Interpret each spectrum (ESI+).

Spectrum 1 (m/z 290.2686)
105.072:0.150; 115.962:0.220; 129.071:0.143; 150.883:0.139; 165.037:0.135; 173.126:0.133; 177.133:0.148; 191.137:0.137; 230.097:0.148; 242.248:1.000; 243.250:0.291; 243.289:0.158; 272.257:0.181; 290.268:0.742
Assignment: Losses from the precursor: H2O to 272.257. Peaks explained: 272.257 C16H34NO2+, 242.248 C15H32NO+. Tentative composition C16H36NO3+. Observed at 2.0 min.

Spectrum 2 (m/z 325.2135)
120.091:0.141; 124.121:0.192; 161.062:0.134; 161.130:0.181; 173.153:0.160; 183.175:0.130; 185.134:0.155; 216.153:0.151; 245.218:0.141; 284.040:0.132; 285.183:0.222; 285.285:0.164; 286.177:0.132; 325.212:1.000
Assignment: The ion is C20H30NaO2+. Another ion of the same compound would help confirm this. Some main peaks are unassigned, so the spectrum may be mixed. Observed at 2.5 min.

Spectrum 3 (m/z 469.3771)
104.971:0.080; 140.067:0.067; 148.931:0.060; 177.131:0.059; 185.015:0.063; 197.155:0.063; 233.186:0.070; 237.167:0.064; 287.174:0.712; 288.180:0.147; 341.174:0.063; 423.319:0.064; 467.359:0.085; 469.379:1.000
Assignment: No confident formula. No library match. Observed at 2.8 min.

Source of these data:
Mass spectrometer: maXis
Study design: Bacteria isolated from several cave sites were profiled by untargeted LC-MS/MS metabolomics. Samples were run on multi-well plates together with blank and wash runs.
Run type: blank
Project: Cave Bacteria Metabolic Profiling
